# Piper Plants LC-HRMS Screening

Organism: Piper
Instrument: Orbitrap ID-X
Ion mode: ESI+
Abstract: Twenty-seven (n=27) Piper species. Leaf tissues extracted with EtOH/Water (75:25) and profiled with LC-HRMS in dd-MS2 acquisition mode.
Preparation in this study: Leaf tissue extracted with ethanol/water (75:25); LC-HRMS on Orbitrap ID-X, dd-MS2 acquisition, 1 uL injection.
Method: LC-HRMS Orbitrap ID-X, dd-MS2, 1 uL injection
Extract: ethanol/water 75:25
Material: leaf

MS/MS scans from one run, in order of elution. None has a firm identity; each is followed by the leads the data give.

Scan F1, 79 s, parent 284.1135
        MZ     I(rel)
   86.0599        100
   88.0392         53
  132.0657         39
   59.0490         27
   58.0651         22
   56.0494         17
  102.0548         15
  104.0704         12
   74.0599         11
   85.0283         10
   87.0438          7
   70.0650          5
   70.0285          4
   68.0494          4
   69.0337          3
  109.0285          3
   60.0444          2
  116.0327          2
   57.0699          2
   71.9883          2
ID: Tentative formulas, best first: C13H18NO6+, score 0.55. If C13H18NO6+: peaks explained: 132.0657 C5H10NO3+, 104.0704 C4H10NO2+, 102.0548 C4H8NO2+, 88.0392 C3H6NO2+, 87.0438 C4H7O2+, 86.0599 C4H8NO+, 85.0283 C4H5O2+, 74.0599 C3H8NO+, 70.0650 C4H8N+, 70.0285 C3H4NO+, 59.0490 C3H7O+, 58.0651 C3H8N+, 56.0494 C3H6N+.

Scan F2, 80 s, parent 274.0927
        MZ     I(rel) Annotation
   60.0442        100  C2H6NO+
   83.0490         63   C5H7O+
  110.0599         60  C6H8NO+
   82.0649         57   C5H8N+
  100.0755         54 C5H10NO+
   67.0540         50    C5H7+
   56.0493         42   C3H6N+
  142.0862         40 C7H12NO2+
  146.0811         23 C6H12NO3+
  101.0595         20  C5H9O2+
  128.0705         20 C6H10NO2+
   93.0333         15   C6H5O+
  111.0439         13  C6H7O2+
   65.0384         13    C5H5+
   87.0075          4  C3H3O3+
  129.0547          4
   73.0646          4
   59.0491          3
  188.0918          3
  104.0340          2
ID: Best ion formula, uncertain: C11H16NO7+. Estimated probability 0.50.

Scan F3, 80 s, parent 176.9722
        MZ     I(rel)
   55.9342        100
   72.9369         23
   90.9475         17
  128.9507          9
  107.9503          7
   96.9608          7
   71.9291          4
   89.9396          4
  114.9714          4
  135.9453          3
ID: Likely inorganic or metal-containing ion. Estimated probability 0.80.

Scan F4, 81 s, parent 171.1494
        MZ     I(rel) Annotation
   72.0441        100  C3H6NO+
   53.9389         51
   55.0541         42    C4H7+
  100.1118         21  C6H14N+
   89.0706         20 C3H9N2O+
   83.0853         20   C6H11+
   70.9416         18
   88.9520         16
  113.1072         14 C6H13N2+
  125.0709         10
  118.9539          8
   57.0697          7    C4H9+
   97.0397          7
   78.9966          7
   72.0804          6  C4H10N+
  126.9557          6
   69.0445          5  C3H5N2+
   55.9344          5
   71.9493          5
  142.1458          5
   69.9338          4
   82.9330          4
   88.9081          4
   97.0077          4
   85.8855          4
ID: C9H19N2O+; most likely C9H18N2O as [M+H]+. No structure assigned. Estimated probability 0.83.
Candidates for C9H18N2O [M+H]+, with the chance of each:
  3-Cyclohexyl-1,1-dimethylurea, CN(C)C(=O)NC1CCCCC1 (0.22)
  none of these (0.78)

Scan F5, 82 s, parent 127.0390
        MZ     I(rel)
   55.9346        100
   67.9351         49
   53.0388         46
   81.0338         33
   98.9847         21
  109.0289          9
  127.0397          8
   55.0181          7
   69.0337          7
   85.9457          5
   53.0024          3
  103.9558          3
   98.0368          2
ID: The ion is C6H7O3+. Much of the strong signal is not assigned to this ion.

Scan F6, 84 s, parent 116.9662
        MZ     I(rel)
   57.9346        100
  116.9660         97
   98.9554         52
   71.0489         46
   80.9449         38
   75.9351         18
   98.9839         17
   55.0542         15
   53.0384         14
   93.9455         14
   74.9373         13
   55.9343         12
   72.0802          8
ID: Likely inorganic or metal-containing ion. Estimated probability 0.80.

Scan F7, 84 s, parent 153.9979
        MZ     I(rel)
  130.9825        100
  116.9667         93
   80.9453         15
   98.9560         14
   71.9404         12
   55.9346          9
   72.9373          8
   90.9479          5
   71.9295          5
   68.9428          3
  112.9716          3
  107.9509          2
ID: Likely inorganic or metal-containing ion. Estimated probability 0.80.

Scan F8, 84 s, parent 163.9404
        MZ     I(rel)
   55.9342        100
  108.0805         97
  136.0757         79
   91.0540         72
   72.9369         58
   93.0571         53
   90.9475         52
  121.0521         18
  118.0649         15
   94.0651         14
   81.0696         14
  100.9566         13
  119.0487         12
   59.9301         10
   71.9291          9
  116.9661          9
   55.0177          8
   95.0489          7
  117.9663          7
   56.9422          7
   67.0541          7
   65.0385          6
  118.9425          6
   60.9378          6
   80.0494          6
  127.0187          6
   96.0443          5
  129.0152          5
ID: Likely iron adduct ion: FeC2H4O5+. Estimated probability 0.87.

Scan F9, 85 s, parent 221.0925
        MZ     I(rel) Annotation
  130.0650        100   C9H8N+
  158.0600         91 C10H8NO+
  132.0443         60  C8H6NO+
  157.0759         48 C10H9N2+
   71.0489         26   C4H7O+
  175.0866         13 C10H11N2O+
   94.0647         10   C6H8N+
  117.0547          6  C5H9O3+
  147.0440          5  C9H7O2+
  148.0763          4 C9H10NO+
   99.0439          4  C5H7O2+
   82.0285          4
  165.0549          4
   69.0698          3
  163.0392          3
  151.1502          2
   95.1005          2
ID: Tentatively Oxindolylalanine, NC(CC1C(=O)Nc2ccccc21)C(=O)O (C11H12N2O3, [M+H]+). Estimated probability 0.54.
Candidates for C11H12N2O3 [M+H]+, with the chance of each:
  Oxindolylalanine, NC(CC1C(=O)Nc2ccccc21)C(=O)O (0.54)
  O=C(O)C1CC2c3ccccc3NOC2N1 (0.06)
  O=C(O)C1CC2(O)c3ccccc3NC2N1 (0.05)
  none of these (0.35)

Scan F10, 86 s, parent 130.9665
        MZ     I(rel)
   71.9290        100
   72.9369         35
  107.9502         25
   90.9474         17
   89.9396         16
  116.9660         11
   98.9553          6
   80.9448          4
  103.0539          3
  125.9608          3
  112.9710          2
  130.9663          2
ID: Likely inorganic or metal-containing ion. Estimated probability 0.80.

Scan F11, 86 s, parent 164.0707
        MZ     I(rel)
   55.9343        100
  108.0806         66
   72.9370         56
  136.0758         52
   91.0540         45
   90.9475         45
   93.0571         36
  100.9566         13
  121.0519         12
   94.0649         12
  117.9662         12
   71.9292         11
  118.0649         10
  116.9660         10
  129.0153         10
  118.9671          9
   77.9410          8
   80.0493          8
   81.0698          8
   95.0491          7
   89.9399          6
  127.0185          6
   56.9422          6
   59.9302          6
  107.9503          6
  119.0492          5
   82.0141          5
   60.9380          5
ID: The ion is C9H10NO2+. A better scan would help confirm this. Much of the strong signal is not assigned to this ion.

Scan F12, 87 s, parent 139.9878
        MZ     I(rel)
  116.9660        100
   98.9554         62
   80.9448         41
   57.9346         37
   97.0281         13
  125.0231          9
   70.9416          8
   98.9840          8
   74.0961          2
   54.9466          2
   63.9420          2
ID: Likely inorganic or metal-containing ion. Estimated probability 0.80.

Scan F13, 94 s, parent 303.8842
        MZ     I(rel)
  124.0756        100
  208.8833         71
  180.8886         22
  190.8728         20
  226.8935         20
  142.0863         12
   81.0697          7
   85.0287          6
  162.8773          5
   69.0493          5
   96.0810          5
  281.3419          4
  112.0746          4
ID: Likely metal adduct ion. Estimated probability 0.52.

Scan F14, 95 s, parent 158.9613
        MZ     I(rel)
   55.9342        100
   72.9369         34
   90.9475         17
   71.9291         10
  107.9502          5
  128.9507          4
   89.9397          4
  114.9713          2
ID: Likely inorganic or metal-containing ion. Estimated probability 0.80.

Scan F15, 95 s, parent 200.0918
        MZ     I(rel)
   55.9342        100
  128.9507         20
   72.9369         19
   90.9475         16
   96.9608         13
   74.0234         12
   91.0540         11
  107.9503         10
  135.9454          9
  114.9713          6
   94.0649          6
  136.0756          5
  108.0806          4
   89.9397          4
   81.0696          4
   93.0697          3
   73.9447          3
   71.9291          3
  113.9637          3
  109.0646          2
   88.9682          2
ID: Best ion formula, uncertain: C9H14NO4+. Another ion of the same compound would help confirm this. Much of the strong signal is not assigned to this ion.

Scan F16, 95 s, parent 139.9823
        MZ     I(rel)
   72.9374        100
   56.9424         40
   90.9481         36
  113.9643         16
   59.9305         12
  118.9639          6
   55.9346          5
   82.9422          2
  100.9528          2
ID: Likely inorganic or metal-containing ion. Estimated probability 0.80.

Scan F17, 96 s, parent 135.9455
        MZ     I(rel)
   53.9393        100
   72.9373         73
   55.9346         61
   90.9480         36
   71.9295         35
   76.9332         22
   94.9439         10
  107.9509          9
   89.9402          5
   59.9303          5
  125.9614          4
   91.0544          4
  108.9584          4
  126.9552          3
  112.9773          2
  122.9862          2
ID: Likely inorganic or metal-containing ion. Estimated probability 0.80.

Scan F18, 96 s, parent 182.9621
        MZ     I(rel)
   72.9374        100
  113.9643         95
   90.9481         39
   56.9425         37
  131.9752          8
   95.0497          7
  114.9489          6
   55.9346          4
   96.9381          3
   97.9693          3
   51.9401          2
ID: Likely inorganic or metal-containing ion. Estimated probability 0.80.

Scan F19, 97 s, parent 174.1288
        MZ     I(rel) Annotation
   58.0649        100   C3H8N+
   59.0727         59
   60.0805         27  C3H10N+
   73.0281          4
   69.0696          3
   73.0645          2
ID: C12H16N+; most likely C12H15N as [M+H]+. No structure assigned. Estimated probability 0.83.
